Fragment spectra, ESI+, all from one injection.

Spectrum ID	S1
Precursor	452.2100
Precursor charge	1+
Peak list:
60.045|9 (C2H6NO+)
70.066|100 (C4H8N+)
72.081|67 (C4H10N+)
74.060|18 (C3H8NO+)
84.045|36 (C4H6NO+)
84.081|24 (C5H10N+)
86.097|98 (C5H12N+)
87.055|20 (C3H7N2O+)
101.071|10 (C4H9N2O+)
102.055|10 (C4H8NO2+)
104.053|8
110.071|82 (C5H8N3+)
116.071|7 (C5H10NO2+)
120.081|64 (C8H10N+)
129.102|31
136.076|25 (C8H10NO+)
155.081|8 (C7H11N2O2+)
156.077|9 (C6H10N3O2+)
169.098|8 (C8H13N2O2+)
169.134|9 (C9H17N2O+)
170.092|8 (C7H12N3O2+)
185.165|8 (C10H21N2O+)
201.123|7 (C9H17N2O3+)
223.156|11 (C11H19N4O+)
227.113|17
251.150|17
267.145|26
339.128|20 (C12H20N4NaO6+)
-> Ion formula probably C18H31N5NaO7+. This ion alone may not settle the call. Estimated probability 0.59. RT 1.4 min.

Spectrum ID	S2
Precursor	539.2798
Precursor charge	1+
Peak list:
70.065|30 (C4H8N+)
72.081|68 (C4H10N+)
84.045|22 (C4H6NO+)
84.081|24 (C5H10N+)
86.097|41 (C5H12N+)
88.040|6 (C3H6NO2+)
102.055|26 (C4H8NO2+)
104.053|17
110.071|19 (C5H8N3+)
120.081|21 (C8H10N+)
129.102|17
130.051|6 (C5H8NO3+)
136.076|68 (C8H10NO+)
148.061|29
152.057|7 (C5H6N5O+)
217.118|6
230.114|7 (C9H16N3O4+)
235.109|6
247.129|16
249.161|6
265.119|17
268.126|8
293.113|17
312.153|26 (C12H23N3NaO5+)
365.217|34
411.223|22 (C17H32N4NaO6+)
494.261|6 (C21H37N5NaO7+ (loss of CH3NO))
539.281|100 (precursor)
-> C22H40N6NaO8+; most likely C22H40N6O8 as [M+Na]+. No structure assigned. A better scan would help confirm this. Estimated probability 0.76. RT 1.4 min.

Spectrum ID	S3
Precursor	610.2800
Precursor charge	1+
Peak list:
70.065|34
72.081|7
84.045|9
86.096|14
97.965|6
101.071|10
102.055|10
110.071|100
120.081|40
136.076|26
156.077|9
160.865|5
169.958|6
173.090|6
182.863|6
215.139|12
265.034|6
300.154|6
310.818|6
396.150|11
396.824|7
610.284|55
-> Fragments with one fitting formula: 156.077 C6H10N3O2+, 136.076 C8H10NO+, 120.081 C8H10N+, 110.071 C5H8N3+, 102.055 C4H8NO2+, 101.071 C4H9N2O+, 86.096 C5H12N+, 84.045 C4H6NO+, 72.081 C4H10N+, 70.065 C4H8N+. No confident formula. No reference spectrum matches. RT 1.4 min.

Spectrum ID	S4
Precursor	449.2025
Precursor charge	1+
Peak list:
56.050|14 (C3H6N+)
60.045|7 (C2H6NO+)
70.066|27 (C4H8N+)
72.081|25 (C4H10N+)
84.045|12 (C4H6NO+)
84.081|13 (C5H10N+)
86.097|91 (C5H12N+)
87.100|8
102.055|13 (C4H8NO2+)
104.053|61
110.072|11 (C5H8N3+)
116.071|8 (C5H10NO2+)
124.112|10 (C8H14N+)
129.102|10
130.050|9 (C5H8NO3+)
148.061|7 (C5H10NO4+)
157.134|25 (C8H17N2O+)
159.092|10 (C10H11N2+)
169.134|100 (C9H17N2O+)
170.045|9 (C7H8NO4+)
171.077|10 (C7H11N2O3+)
173.129|8 (C8H17N2O2+)
185.129|10 (C9H17N2O2+)
205.082|19 (C7H13N2O5+)
217.137|50
243.134|12 (C11H19N2O4+)
245.132|14
265.085|14
-> C19H30N4NaO7+; most likely C19H30N4O7 as [M+Na]+. No structure assigned. A better scan would help confirm this. Estimated probability 0.80. RT 1.4 min.

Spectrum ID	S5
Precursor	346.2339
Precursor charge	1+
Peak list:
70.066|13 (C4H8N+)
72.081|7 (C4H10N+)
86.097|100 (C5H12N+)
129.102|5
199.181|33 (C11H23N2O+)
215.139|7 (C10H19N2O3+)
227.176|12 (C12H23N2O2+)
233.150|5 (C10H21N2O4+)
328.223|3
-> Tentatively Leu-Leu-Thr, CC(C)CC(N)C(=O)NC(CC(C)C)C(=O)NC(C(=O)O)C(C)O or a related isomer (C16H31N3O5, [M+H]+). Class: Polypeptides. Estimated probability 0.51. RT 1.4 min.

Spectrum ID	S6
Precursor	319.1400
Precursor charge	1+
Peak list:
70.066|42 (C4H8N+)
72.081|22 (C4H10N+)
84.045|11 (C4H6NO+)
84.081|22 (C5H10N+)
86.060|17 (C4H8NO+)
86.097|34 (C5H12N+)
87.055|13 (C3H7N2O+)
110.071|21 (C5H8N3+)
116.071|7 (C5H10NO2+)
120.081|19 (C8H10N+)
129.103|14
130.065|42 (C9H8N+)
132.081|11 (C9H10N+)
146.060|17 (C9H8NO+)
159.092|13 (C10H11N2+)
170.060|9 (C11H8NO+)
173.092|13 (C7H13N2O3+)
187.087|10 (C11H11N2O+)
188.071|100 (C11H10NO2+)
199.087|7 (C12H11N2O+)
205.098|14 (C11H13N2O2+)
216.114|11 (C12H14N3O+)
243.077|22 (C13H11N2O3+ (loss of C2H8N2O))
260.103|11 (C13H14N3O3+ (loss of C2H5NO))
273.135|6 (C14H17N4O2+ (loss of CH2O2))
284.104|8 (C15H14N3O3+ (loss of H2O + NH3))
285.087|27
302.113|21 (C15H16N3O4+ (loss of NH3))
-> [M+H]+ of C15H18N4O4; probably Asn-Trp, NC(=O)CC(N)C(=O)NC(Cc1c[nH]c2ccccc12)C(=O)O or a near isomer. Estimated probability 0.74. RT 1.4 min.
Ranked candidates for C15H18N4O4 [M+H]+: Asn-Trp, NC(=O)CC(N)C(=O)NC(Cc1c[nH]c2ccccc12)C(=O)O: 74%; none of these: 26%

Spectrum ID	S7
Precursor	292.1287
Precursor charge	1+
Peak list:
60.045|21 (C2H6NO+)
70.029|3
70.066|23 (C4H8N+)
72.081|12 (C4H10N+)
74.060|5 (C3H8NO+)
84.045|10 (C4H6NO+)
84.081|18 (C5H10N+)
86.097|31 (C5H12N+)
110.072|10 (C5H8N3+)
115.050|11 (C4H7N2O2+)
120.081|4 (C8H10N+)
129.102|46
130.065|11 (C9H8N+)
132.081|12 (C9H10N+)
136.076|8 (C8H10NO+)
144.081|4
146.060|14 (C9H8NO+)
156.077|4 (C6H10N3O2+)
159.092|8 (C10H11N2+)
187.087|4
188.071|100 (C11H10NO2+)
189.074|4
205.098|42 (C11H13N2O2+ (loss of C3H5NO2))
246.124|10 (C13H16N3O2+ (loss of CH2O2))
274.119|3
292.130|12 (precursor)
-> [M+H]+ of C14H17N3O4; probably NC(CO)C(=O)NC(Cc1c[nH]c2ccccc12)C(=O)O or a near isomer. Class: Carboxylic acids and derivatives. Estimated probability 0.73. RT 1.4 min.
Ranked candidates for C14H17N3O4 [M+H]+: NC(CO)C(=O)NC(Cc1c[nH]c2ccccc12)C(=O)O: 73%; none of these: 27%

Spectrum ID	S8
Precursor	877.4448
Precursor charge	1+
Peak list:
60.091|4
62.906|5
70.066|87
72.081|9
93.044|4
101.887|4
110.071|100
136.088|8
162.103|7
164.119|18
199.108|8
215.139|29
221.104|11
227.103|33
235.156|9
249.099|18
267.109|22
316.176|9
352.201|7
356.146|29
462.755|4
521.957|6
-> Fragments with one fitting formula: 110.071 C5H8N3+, 72.081 C4H10N+, 70.066 C4H8N+. No confident formula. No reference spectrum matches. RT 1.4 min.

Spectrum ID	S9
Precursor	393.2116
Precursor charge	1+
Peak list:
60.045|10 (C2H6NO+)
70.065|45 (C4H8N+)
72.081|56 (C4H10N+)
74.060|11 (C3H8NO+)
84.045|21 (C4H6NO+)
84.081|21 (C5H10N+)
86.097|100 (C5H12N+)
87.055|7 (C3H7N2O+)
102.055|9 (C4H8NO2+)
104.053|8
110.071|24 (C5H8N3+)
115.050|9 (C4H7N2O2+)
120.081|91 (C8H10N+)
129.102|18
132.081|8 (C9H10N+)
133.061|10 (C4H9N2O3+)
156.077|11 (C6H10N3O2+)
159.092|15 (C10H11N2+)
183.075|9
187.087|10 (C11H11N2O+)
219.150|35 (C13H19N2O+)
233.165|31 (C14H21N2O+)
246.124|8 (C13H16N3O2+)
247.144|8 (C14H19N2O2+)
274.120|7 (C14H16N3O3+)
280.127|16
296.158|14
393.212|77 (precursor)
-> Tentatively Leu-Phe-Asn, CC(C)CC(N)C(=O)NC(Cc1ccccc1)C(=O)NC(CC(N)=O)C(=O)O or a related isomer (C19H28N4O5, [M+H]+). Class: Polypeptides. Estimated probability 0.52. RT 1.4 min.

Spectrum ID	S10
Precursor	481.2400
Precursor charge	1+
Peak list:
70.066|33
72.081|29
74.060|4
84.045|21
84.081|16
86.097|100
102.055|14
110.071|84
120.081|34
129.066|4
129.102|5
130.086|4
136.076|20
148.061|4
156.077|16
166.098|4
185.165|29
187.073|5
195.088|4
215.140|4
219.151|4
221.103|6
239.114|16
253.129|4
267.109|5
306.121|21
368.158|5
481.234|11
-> Fragments with one fitting formula: 156.077 C6H10N3O2+, 136.076 C8H10NO+, 120.081 C8H10N+, 110.071 C5H8N3+, 102.055 C4H8NO2+, 86.097 C5H12N+, 84.081 C5H10N+, 84.045 C4H6NO+, 72.081 C4H10N+, 70.066 C4H8N+. No confident formula. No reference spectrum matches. RT 1.4 min.

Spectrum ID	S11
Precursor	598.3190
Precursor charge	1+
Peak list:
70.066|24 (C4H8N+)
72.081|5 (C4H10N+)
84.045|4
84.081|14 (C5H10N+)
86.097|22 (C5H12N+)
110.071|100 (C5H8N3+)
122.071|4
129.103|15
156.077|6 (C6H10N3O2+)
166.098|13 (C8H12N3O+)
183.150|5 (C10H19N2O+)
195.088|5 (C8H11N4O2+)
231.171|5 (C11H23N2O3+)
239.115|34 (C10H15N4O3+)
306.121|12 (C13H16N5O4+)
483.812|3
539.581|4
598.327|4 (precursor)
-> C26H44N7O9+; most likely C26H43N7O9 as [M+H]+. No structure assigned. Estimated probability 0.73. RT 1.4 min.

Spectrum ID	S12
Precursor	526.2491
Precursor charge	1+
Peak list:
60.045|8 (C2H6NO+)
70.066|96 (C4H8N+)
72.081|34 (C4H10N+)
74.060|13 (C3H8NO+)
84.045|18 (C4H6NO+)
84.081|15 (C5H10N+)
86.097|51 (C5H12N+)
101.071|8 (C4H9N2O+)
102.055|18 (C4H8NO2+)
110.071|35 (C5H8N3+)
120.081|17 (C8H10N+)
129.102|18
130.050|11 (C5H8NO3+)
136.062|10 (C5H6N5+)
136.076|44 (C8H10NO+)
147.077|14 (C5H11N2O3+)
148.060|8 (C5H10NO4+)
156.077|30 (C6H10N3O2+)
203.103|11 (C8H15N2O4+)
223.155|7
329.159|16
394.084|8
397.208|63 (C18H29N4O6+)
428.222|12
462.943|8
499.303|10
504.838|9
526.255|100 (precursor)
-> Ion formula probably C23H36N5O9+. This ion alone may not settle the call. Estimated probability 0.64. RT 1.5 min.

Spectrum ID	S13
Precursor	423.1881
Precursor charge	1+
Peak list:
70.066|53 (C4H8N+)
72.081|28 (C4H10N+)
74.060|5 (C3H8NO+)
83.061|17 (C4H7N2+)
84.045|59 (C4H6NO+)
84.081|24 (C5H10N+)
86.097|61 (C5H12N+)
101.071|15 (C4H9N2O+)
102.055|17 (C4H8NO2+)
110.071|28 (C5H8N3+)
120.081|100 (C8H10N+)
127.087|9 (C6H11N2O+)
129.066|14 (C5H9N2O2+)
129.102|24
130.050|10 (C5H8NO3+)
136.076|16 (C8H10NO+)
166.087|68 (C9H12NO2+)
195.076|11 (C9H11N2O3+)
195.089|8
212.103|32 (C9H14N3O3+)
213.088|9 (C9H13N2O4+)
219.150|7 (C13H19N2O+)
229.155|5 (C11H21N2O3+)
240.098|16 (C10H14N3O4+)
241.082|11 (C10H13N2O5+)
258.109|7 (C10H16N3O5+)
322.174|8
405.176|18 (C19H25N4O6+ (loss of H2O))
-> C19H27N4O7+; most likely C19H26N4O7 as [M+H]+. No structure assigned. Estimated probability 0.99. RT 1.5 min.
Ranked candidates for C19H26N4O7 [M+H]+: Gln-Glu-Phe, NC(=O)CCC(N)C(=O)NC(CCC(=O)O)C(=O)NC(Cc1ccccc1)C(=O)O: 27%; Glu-Gln-Phe, NC(=O)CCC(NC(=O)C(N)CCC(=O)O)C(=O)NC(Cc1ccccc1)C(=O)O: 10%; none of these: 63%

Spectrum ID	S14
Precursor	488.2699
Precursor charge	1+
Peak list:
70.066|28 (C4H8N+)
72.081|100 (C4H10N+)
84.045|14 (C4H6NO+)
84.081|13 (C5H10N+)
86.097|82 (C5H12N+)
101.071|11 (C4H9N2O+)
102.055|9 (C4H8NO2+)
129.102|29
130.050|8 (C5H8NO3+)
131.118|7 (C6H15N2O+)
143.118|20 (C7H15N2O+)
147.077|16 (C5H11N2O3+)
171.113|40 (C8H15N2O2+)
183.113|6 (C9H15N2O2+)
199.181|9 (C11H23N2O+)
201.087|25 (C8H13N2O4+)
201.123|17 (C9H17N2O3+)
215.139|7 (C10H19N2O3+)
219.098|7 (C8H15N2O5+)
225.160|8 (C12H21N2O2+)
229.119|28 (C10H17N2O4+)
242.150|10 (C11H20N3O3+)
244.094|7 (C9H14N3O5+)
245.077|10 (C9H13N2O6+)
260.162|7 (C11H22N3O4+)
262.103|7 (C9H16N3O6+)
270.182|9 (C13H24N3O3+)
318.165|6
-> Ion formula probably C21H38N5O8+. Estimated probability 0.68. RT 1.5 min.

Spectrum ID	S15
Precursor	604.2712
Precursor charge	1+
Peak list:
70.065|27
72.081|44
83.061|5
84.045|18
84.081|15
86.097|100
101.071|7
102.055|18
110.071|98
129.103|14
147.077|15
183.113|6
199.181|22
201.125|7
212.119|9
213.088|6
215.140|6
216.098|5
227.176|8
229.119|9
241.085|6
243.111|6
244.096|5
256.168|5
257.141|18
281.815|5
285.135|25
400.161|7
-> Fragments with one fitting formula: 147.077 C5H11N2O3+, 110.071 C5H8N3+, 102.055 C4H8NO2+, 101.071 C4H9N2O+, 86.097 C5H12N+, 84.081 C5H10N+, 84.045 C4H6NO+, 72.081 C4H10N+, 70.065 C4H8N+. No confident formula. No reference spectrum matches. RT 1.5 min.

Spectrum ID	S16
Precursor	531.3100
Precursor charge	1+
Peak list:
70.066|29 (C4H8N+)
72.081|26 (C4H10N+)
84.045|6 (C4H6NO+)
84.081|5 (C5H10N+)
86.097|100 (C5H12N+)
101.071|6 (C4H9N2O+)
102.055|5 (C4H8NO2+)
129.102|6
130.050|14 (C5H8NO3+)
143.118|4 (C7H15N2O+)
147.077|36 (C5H11N2O3+)
157.134|6 (C8H17N2O+)
173.129|9 (C8H17N2O2+)
183.113|15 (C9H15N2O2+)
185.129|5 (C9H17N2O2+)
187.144|6 (C9H19N2O2+)
200.103|3
201.087|12 (C8H13N2O4+)
201.123|13 (C9H17N2O3+)
215.140|5 (C10H19N2O3+)
217.119|7 (C9H17N2O4+)
218.114|28
286.176|3
296.197|19
300.155|3
304.150|4
331.199|4
385.244|6
-> Ion formula probably C26H47N2O7S+. The call may need more than this one scan. Estimated probability 0.56. RT 1.5 min.
Ranked candidates for C26H43NO7S [M+NH4]+: CC(CCC(=O)NCCS(=O)(=O)O)C1CCC2C3C(=O)C(O)C4CC(O)CCC4(C)C3CCC12C (in silico): 7%; 7-oxo-taurodeoxycholate, CC(CCC(=O)NCCS(=O)(=O)O)C1CCC2C3C(=O)CC4CC(O)CCC4(C)C3CC(O)C12C: 5%; none of these: 88%

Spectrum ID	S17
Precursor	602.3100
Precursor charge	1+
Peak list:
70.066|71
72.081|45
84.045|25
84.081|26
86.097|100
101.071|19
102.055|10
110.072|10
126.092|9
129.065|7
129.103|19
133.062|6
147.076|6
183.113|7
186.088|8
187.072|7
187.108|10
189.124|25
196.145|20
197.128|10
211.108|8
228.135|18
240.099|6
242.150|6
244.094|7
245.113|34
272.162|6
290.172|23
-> Fragments with one fitting formula: 147.076 C5H11N2O3+, 126.092 C7H12NO+, 110.072 C5H8N3+, 102.055 C4H8NO2+, 101.071 C4H9N2O+, 86.097 C5H12N+, 84.081 C5H10N+, 84.045 C4H6NO+, 72.081 C4H10N+, 70.066 C4H8N+. No confident formula. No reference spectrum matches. RT 1.5 min.

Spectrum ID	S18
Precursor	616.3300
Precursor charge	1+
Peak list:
70.066|85 (C4H8N+)
71.069|7
72.081|76 (C4H10N+)
84.045|31 (C4H6NO+)
84.081|37 (C5H10N+)
86.097|100 (C5H12N+)
101.071|12 (C4H9N2O+)
102.055|10 (C4H8NO2+)
110.072|10 (C5H8N3+)
129.102|32
130.051|12 (C5H8NO3+)
140.081|7 (C6H10N3O+)
147.077|33 (C5H11N2O3+)
187.107|9 (C8H15N2O3+)
201.124|9 (C9H17N2O3+)
212.104|7 (C9H14N3O3+)
213.087|7 (C9H13N2O4+)
215.103|8 (C9H15N2O4+)
215.139|7 (C10H19N2O3+)
217.119|27 (C9H17N2O4+)
225.125|7
240.100|19 (C11H10N7+)
241.081|9 (C10H13N2O5+)
242.151|9 (C11H20N3O3+)
246.145|12 (C10H20N3O4+)
258.108|7 (C10H16N3O5+)
272.123|8
339.167|7 (C15H23N4O5+)
-> Ion formula probably C26H46N7O10+. This ion alone may not settle the call. Estimated probability 0.68. RT 1.5 min.

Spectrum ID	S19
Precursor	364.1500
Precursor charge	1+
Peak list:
56.050|38 (C3H6N+)
61.011|12
70.065|13 (C4H8N+)
72.081|25 (C4H10N+)
74.060|7 (C3H8NO+)
84.045|7 (C4H6NO+)
84.081|5 (C5H10N+)
86.097|27 (C5H12N+)
88.040|6 (C3H6NO2+)
102.055|4 (C4H8NO2+)
104.053|100
110.071|9 (C5H8N3+)
118.086|18 (C5H12NO2+)
126.055|10 (C6H8NO2+)
127.087|7 (C6H11N2O+)
129.102|4
130.069|5
152.071|6 (C8H10NO2+)
173.092|5 (C7H13N2O3+)
174.059|23
187.108|18 (C8H15N2O3+)
198.076|9 (C9H12NO4+)
201.069|32 (C16H9+)
202.053|6
215.103|6 (C9H15N2O4+)
219.080|27 (C16H11O+)
233.114|37 (C9H17N2O5+)
247.075|43 (C15H9N3O+•)
-> Ion formula probably C17H22N3O6+. This ion alone may not settle the call. Estimated probability 0.71. RT 1.5 min.

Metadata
Source: Mus musculus
MS platform: Q Exactive
Preparation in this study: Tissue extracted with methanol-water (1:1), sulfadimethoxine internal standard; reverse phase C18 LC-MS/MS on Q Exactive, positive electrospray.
Sample: extract: methanol-water (1:1); method: reverse phase C18, positive ESI, Q Exactive; material: duodenum
Data set: ABX 3D Mouse Plates 1-16
Tags: 3DMouse
